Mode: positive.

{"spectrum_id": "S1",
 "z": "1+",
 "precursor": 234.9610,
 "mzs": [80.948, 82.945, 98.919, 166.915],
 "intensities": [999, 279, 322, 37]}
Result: Reads as inorganic or metal-containing ion. RT 0.6 min.

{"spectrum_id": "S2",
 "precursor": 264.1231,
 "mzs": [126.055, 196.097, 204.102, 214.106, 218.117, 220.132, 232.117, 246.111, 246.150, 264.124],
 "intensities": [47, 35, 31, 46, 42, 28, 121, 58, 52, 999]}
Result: Best ion formula, uncertain: C14H18NO4+. RT 0.6 min.
Peak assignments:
m/z 126.055 C6H8NO2+
m/z 196.097 C10H14NO3+ loss of C4H4O
m/z 204.102 C12H14NO2+ loss of C2H4O2
m/z 218.117 C13H16NO2+ loss of CH2O2
m/z 264.124 precursor

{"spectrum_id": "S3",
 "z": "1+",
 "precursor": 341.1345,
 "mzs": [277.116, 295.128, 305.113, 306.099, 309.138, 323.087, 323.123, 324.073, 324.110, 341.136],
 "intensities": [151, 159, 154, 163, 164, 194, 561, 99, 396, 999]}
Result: Ion C15H21N2O7+, likely [M+H]+ of C15H20N2O7; structure open. RT 1.1 min.

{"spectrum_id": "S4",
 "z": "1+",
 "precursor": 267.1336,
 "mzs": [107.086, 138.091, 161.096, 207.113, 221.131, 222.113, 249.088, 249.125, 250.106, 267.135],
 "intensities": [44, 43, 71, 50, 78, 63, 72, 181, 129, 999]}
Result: The ion is C13H19N2O4+. RT 1.8 min.
Peak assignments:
m/z 107.086 C8H11+
m/z 138.091 C8H12NO+
m/z 161.096 C11H13O+
m/z 207.113 C11H15N2O2+ loss of C2H4O2
m/z 222.113 C12H16NO3+ loss of CH3NO
m/z 267.135 precursor

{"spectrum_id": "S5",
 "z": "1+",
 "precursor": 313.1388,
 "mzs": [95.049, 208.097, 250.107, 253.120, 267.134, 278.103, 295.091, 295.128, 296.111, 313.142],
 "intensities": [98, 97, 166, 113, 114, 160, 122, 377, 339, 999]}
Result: The ion is C14H21N2O6+. RT 2.2 min.
Peak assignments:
m/z 95.049 C6H7O+
m/z 208.097 C11H14NO3+
m/z 250.107 C13H16NO4+ loss of CH5NO2
m/z 253.120 C12H17N2O4+ loss of C2H4O2
m/z 278.103 C14H16NO5+ loss of H2O + NH3
m/z 313.142 precursor

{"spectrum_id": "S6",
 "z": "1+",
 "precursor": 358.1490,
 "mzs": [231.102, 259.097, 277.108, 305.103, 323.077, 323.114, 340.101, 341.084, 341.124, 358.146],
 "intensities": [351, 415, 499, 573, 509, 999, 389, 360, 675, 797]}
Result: Neutral losses: NH3 to 341.124, H2O + NH3 to 323.114. Ranked ion formulas (unconfirmed): C16H24NO8+, score 0.89. Under C16H24NO8+: assigned ions: 341.124 C16H21O8+, 323.114 C16H19O7+, 305.103 C16H17O6+, 277.108 C15H17O5+, 259.097 C15H15O4+, 231.102 C14H15O3+. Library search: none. RT 2.2 min.

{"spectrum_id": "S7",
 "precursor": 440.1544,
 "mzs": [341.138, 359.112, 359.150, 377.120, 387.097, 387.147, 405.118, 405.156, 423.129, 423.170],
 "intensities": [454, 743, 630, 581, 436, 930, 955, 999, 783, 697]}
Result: Neutral losses: NH3 to 423.129, H2O + NH3 to 405.118. No formula scored well. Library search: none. RT 3.9 min.

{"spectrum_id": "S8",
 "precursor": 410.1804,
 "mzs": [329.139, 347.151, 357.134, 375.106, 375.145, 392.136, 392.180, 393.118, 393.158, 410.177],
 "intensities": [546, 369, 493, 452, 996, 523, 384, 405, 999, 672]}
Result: Neutral losses: H2O + NH3 to 375.145. No formula scored well. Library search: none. RT 4.2 min.

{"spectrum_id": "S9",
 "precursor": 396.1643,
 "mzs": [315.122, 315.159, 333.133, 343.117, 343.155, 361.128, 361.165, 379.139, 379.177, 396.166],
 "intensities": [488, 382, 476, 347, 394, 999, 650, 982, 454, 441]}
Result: The ion is C19H26NO8+. RT 4.9 min.
Peak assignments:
m/z 333.133 C18H21O6+ loss of CH5NO2
m/z 379.139 C19H23O8+ loss of NH3
m/z 396.166 precursor

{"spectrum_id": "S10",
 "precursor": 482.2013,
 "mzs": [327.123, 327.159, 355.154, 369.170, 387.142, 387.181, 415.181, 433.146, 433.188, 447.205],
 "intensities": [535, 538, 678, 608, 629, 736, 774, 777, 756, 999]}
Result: Ion C23H32NO10+, likely [M+NH4]+ of C23H28O10; structure open. RT 7.8 min.
Peak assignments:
m/z 327.159 C20H23O4+
m/z 355.154 C21H23O5+
m/z 369.170 C22H25O5+
m/z 387.181 C22H27O6+ loss of CH5NO4

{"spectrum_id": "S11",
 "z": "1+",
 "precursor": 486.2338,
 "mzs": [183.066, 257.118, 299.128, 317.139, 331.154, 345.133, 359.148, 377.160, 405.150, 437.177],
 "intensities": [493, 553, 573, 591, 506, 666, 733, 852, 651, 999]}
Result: Ion C23H36NO10+, likely [M+NH4]+ of C23H32O10; structure open. RT 9.4 min.

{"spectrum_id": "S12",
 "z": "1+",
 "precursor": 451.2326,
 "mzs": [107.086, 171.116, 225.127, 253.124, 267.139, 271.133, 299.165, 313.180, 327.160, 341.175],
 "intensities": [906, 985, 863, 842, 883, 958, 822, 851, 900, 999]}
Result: Best ion formula, uncertain: C24H35O8+. RT 9.7 min.
Peak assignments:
m/z 107.086 C8H11+
m/z 225.127 C16H17O+
m/z 271.133 C17H19O3+
m/z 299.165 C19H23O3+
m/z 313.180 C20H25O3+
m/z 341.175 C21H25O4+

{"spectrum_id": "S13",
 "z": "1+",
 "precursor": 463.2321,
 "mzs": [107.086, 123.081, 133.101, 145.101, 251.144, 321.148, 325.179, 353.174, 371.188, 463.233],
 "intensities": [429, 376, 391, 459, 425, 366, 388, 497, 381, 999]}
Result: The ion is C25H35O8+. RT 9.8 min.
Peak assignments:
m/z 107.086 C8H11+
m/z 123.081 C8H11O+
m/z 133.101 C10H13+
m/z 145.101 C11H13+
m/z 251.144 C18H19O+
m/z 463.233 precursor

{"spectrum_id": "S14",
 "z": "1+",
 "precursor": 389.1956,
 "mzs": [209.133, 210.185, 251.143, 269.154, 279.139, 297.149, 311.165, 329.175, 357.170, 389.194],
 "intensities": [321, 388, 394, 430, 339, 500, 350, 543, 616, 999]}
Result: Neutral losses: CH4O to 357.170, C2H4O2 to 329.175, C6H12O6 to 209.133. Ranked ion formulas (unconfirmed): C22H29O6+, score 0.78. Under C22H29O6+: fragments: 357.170 C21H25O5+, 329.175 C20H25O4+, 311.165 C20H23O3+, 297.149 C19H21O3+, 279.139 C19H19O2+, 269.154 C18H21O2+, 251.143 C18H19O+, 209.133 C16H17+. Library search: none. RT 9.9 min.

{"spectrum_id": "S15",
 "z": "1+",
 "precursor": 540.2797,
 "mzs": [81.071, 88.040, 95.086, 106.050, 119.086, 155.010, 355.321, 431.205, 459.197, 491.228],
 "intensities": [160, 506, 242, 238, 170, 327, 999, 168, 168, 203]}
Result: Fragments with one fitting formula: 119.086 C9H11+, 106.050 C3H8NO3+, 95.086 C7H11+, 88.040 C3H6NO2+, 81.071 C6H9+. No formula scored well. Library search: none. RT 10.0 min.

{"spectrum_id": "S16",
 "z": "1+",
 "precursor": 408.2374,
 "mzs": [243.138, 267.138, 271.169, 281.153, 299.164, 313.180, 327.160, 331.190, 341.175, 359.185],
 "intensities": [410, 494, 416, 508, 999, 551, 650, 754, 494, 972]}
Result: Ion C22H34NO6+, likely [M+NH4]+ of C22H30O6; structure open. RT 10.2 min.
Peak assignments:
m/z 243.138 C16H19O2+
m/z 271.169 C18H23O2+
m/z 313.180 C20H25O3+ loss of C2H9NO3
m/z 327.160 C20H23O4+ loss of C2H11NO2
m/z 341.175 C21H25O4+ loss of CH9NO2
m/z 359.185 C21H27O5+ loss of CH7NO

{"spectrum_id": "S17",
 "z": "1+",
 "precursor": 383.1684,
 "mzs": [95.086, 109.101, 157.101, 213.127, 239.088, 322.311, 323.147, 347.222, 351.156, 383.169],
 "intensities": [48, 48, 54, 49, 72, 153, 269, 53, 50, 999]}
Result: Fragments with one fitting formula: 157.101 C12H13+, 109.101 C8H13+, 95.086 C7H11+. No formula scored well. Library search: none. RT 10.2 min.

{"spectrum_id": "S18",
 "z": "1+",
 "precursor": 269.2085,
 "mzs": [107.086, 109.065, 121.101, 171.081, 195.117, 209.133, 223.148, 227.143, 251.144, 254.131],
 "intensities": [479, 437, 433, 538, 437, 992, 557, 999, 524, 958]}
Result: No formula scored well. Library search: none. RT 10.4 min.

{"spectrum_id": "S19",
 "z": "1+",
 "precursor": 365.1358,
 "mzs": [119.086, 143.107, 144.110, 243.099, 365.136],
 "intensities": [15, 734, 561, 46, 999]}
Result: Ion C20H22NaO5+, likely [M+Na]+ of C20H22O5; structure open. This scan alone may not settle the call. RT 10.4 min.
Peak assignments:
m/z 143.107 C8H15O2+
m/z 243.099 C13H16NaO3+
m/z 365.136 precursor

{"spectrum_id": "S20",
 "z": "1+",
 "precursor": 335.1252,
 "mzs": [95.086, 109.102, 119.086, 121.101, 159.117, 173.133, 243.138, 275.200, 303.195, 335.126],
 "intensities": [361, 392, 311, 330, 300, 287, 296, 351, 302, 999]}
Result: Tentatively Benzyl butyl phthalate, CCCCOC(=O)c1ccccc1C(=O)OCc1ccccc1 or a related isomer (C19H20O4, [M+Na]+). Another ion of the same compound would help confirm this. RT 10.5 min.
Peak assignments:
m/z 95.086 C7H11+
m/z 109.102 C8H13+
m/z 119.086 C9H11+
m/z 121.101 C9H13+
m/z 159.117 C12H15+
m/z 173.133 C13H17+
m/z 243.138 C16H19O2+ loss of C3HNaO2
m/z 335.126 precursor

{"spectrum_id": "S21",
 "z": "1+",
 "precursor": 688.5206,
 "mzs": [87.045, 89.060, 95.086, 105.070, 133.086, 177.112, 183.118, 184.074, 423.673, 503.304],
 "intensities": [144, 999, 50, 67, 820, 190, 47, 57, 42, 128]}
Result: Ion C34H74NO12+, likely [M+NH4]+ of C34H70O12; structure open. Likely class: Organooxygen compounds. RT 10.5 min.
Ranked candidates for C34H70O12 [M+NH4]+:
CCCCCCCCCCCCOCCOCCOCCOCCOCCOCCOCCOCCOCCOCCOCCO (0.36)
CCCCCCCCCCC(C)OCCOCCOCCOCCOCCOCCOCCOCCOCCOCCOCCO (in silico) (0.04)
not listed (0.60)
Peak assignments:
m/z 87.045 C4H7O2+
m/z 89.060 C4H9O2+
m/z 95.086 C7H11+
m/z 105.070 C8H9+
m/z 133.086 C6H13O3+
m/z 177.112 C8H17O4+
m/z 183.118 C14H15+

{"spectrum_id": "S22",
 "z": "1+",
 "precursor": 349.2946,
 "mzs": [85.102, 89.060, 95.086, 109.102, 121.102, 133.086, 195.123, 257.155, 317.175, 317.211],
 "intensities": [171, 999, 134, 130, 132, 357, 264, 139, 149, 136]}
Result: Best ion formula, uncertain: C19H41O5+. RT 10.7 min.
Peak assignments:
m/z 85.102 C6H13+
m/z 95.086 C7H11+
m/z 109.102 C8H13+
m/z 121.102 C9H13+
m/z 195.123 C8H19O5+

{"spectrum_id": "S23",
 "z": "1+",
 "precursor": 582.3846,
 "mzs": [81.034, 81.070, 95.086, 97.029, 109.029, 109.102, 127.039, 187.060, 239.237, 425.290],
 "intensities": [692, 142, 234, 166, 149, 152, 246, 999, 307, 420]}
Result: Tentatively CCCCCCCCCCCCCCCC(=O)OC1C(O)C(COC(C)=O)OC(OCC(O)C(O)CO)C1O or a related isomer (C28H52O11, [M+NH4]+). Likely class: Saccharolipids. RT 10.7 min.
Peak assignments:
m/z 81.034 C5H5O+
m/z 81.070 C6H9+
m/z 95.086 C7H11+
m/z 97.029 C5H5O2+
m/z 109.029 C6H5O2+
m/z 109.102 C8H13+
m/z 127.039 C6H7O3+
m/z 187.060 C8H11O5+
m/z 239.237 C16H31O+

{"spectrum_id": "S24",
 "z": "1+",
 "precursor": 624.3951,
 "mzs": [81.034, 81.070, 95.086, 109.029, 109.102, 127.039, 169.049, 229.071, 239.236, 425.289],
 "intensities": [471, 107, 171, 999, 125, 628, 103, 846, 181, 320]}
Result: Tentatively CCCCCCCCCCCCCCCC(=O)OC1C(O)C(COC(C)=O)OC(OCC(O)C(O)CO)C1OC(C)=O or a related isomer (C30H54O12, [M+NH4]+). Likely class: Saccharolipids. RT 10.9 min.
Ranked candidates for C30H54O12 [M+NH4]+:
CCCCCCCCCCCCCCCC(=O)OC1C(O)C(COC(C)=O)OC(OCC(O)C(O)CO)C1OC(C)=O (0.09)
CCCCCCCCCCCCCCCC(=O)OC1C(OC(C)=O)C(CO)OC(OCC(O)C(O)CO)C1OC(C)=O (in silico) (0.03)
not listed (0.88)
Peak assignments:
m/z 81.034 C5H5O+
m/z 81.070 C6H9+
m/z 95.086 C7H11+
m/z 109.029 C6H5O2+
m/z 109.102 C8H13+
m/z 127.039 C6H7O3+
m/z 229.071 C10H13O6+

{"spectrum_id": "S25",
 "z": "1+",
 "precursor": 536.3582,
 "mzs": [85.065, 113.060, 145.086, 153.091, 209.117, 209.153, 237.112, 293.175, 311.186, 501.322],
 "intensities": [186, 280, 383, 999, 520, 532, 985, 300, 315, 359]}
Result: Ion C30H50NO7+, likely [M+NH4]+ of C30H46O7; structure open. RT 11.0 min.
Peak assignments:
m/z 85.065 C5H9O+
m/z 113.060 C6H9O2+
m/z 145.086 C7H13O3+
m/z 153.091 C9H13O2+
m/z 209.117 C12H17O3+
m/z 209.153 C13H21O2+
m/z 237.112 C13H17O4+
m/z 293.175 C17H25O4+
m/z 311.186 C17H27O5+
m/z 501.322 C30H45O6+ loss of H2O + NH3

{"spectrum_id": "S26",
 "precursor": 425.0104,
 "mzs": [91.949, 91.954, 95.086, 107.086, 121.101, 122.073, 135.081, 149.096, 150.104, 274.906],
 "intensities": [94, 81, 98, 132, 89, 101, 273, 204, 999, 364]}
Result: Fragments with one fitting formula: 149.096 C10H13O+, 135.081 C9H11O+, 107.086 C8H11+, 95.086 C7H11+. No formula scored well. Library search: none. RT 11.2 min.

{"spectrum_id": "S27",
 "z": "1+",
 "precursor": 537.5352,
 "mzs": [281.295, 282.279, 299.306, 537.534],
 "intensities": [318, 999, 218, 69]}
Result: [M+H]+ of C34H68N2O2; probably N-[2-(hexadecanoylamino)ethyl]hexadecanamide, CCCCCCCCCCCCCCCC(=O)NCCNC(=O)CCCCCCCCCCCCCCC or a near isomer. RT 11.3 min.
Ranked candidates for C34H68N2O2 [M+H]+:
N-[2-(hexadecanoylamino)ethyl]hexadecanamide, CCCCCCCCCCCCCCCC(=O)NCCNC(=O)CCCCCCCCCCCCCCC (0.73)
2-hexyl-N-[2-(2-hexyldecanoylamino)ethyl]decanamide, CCCCCCCCC(CCCCCC)C(=O)NCCNC(=O)C(CCCCCC)CCCCCCCC (0.04)
not listed (0.23)
Peak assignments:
m/z 281.295 C18H37N2+
m/z 282.279 C18H36NO+
m/z 299.306 C18H39N2O+
m/z 537.534 precursor

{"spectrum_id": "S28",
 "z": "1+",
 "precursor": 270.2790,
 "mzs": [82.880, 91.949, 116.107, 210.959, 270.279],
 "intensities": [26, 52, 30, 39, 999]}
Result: Best ion formula, uncertain: C17H36NO+. RT 11.5 min.

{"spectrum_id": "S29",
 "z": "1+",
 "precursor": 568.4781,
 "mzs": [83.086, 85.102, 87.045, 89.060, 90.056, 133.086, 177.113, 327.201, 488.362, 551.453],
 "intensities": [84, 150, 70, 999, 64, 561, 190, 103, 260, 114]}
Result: Tentatively CCCCCCCCCCCCCCCCOCCOCCOCCOCCOCCOCCOCCO or a related isomer (C30H62O8, [M+NH4]+). RT 11.8 min.
Ranked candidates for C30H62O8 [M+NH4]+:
CCCCCCCCCCCCCCCCOCCOCCOCCOCCOCCOCCOCCO (0.67)
not listed (0.33)
Peak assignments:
m/z 83.086 C6H11+
m/z 85.102 C6H13+
m/z 87.045 C4H7O2+
m/z 551.453 C30H63O8+ loss of NH3

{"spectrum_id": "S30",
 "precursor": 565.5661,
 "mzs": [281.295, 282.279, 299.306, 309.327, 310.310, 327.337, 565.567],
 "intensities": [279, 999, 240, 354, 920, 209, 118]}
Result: [M+H]+ of C36H72N2O2; probably N-[2-(hexadecanoylamino)ethyl]octadecanamide, CCCCCCCCCCCCCCCCCC(=O)NCCNC(=O)CCCCCCCCCCCCCCC or a near isomer. Likely class: Fatty Acyls. RT 12.9 min.
Ranked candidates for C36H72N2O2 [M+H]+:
N-[2-(hexadecanoylamino)ethyl]octadecanamide, CCCCCCCCCCCCCCCCCC(=O)NCCNC(=O)CCCCCCCCCCCCCCC (0.73)
not listed (0.27)
Peak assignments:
m/z 281.295 C18H37N2+
m/z 282.279 C18H36NO+
m/z 299.306 C18H39N2O+
m/z 309.327 C20H41N2+
m/z 310.310 C20H40NO+
m/z 327.337 C20H43N2O+
m/z 565.567 precursor

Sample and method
Source given for the study: environmental samples
Mass spectrometer: Q Exactive
Study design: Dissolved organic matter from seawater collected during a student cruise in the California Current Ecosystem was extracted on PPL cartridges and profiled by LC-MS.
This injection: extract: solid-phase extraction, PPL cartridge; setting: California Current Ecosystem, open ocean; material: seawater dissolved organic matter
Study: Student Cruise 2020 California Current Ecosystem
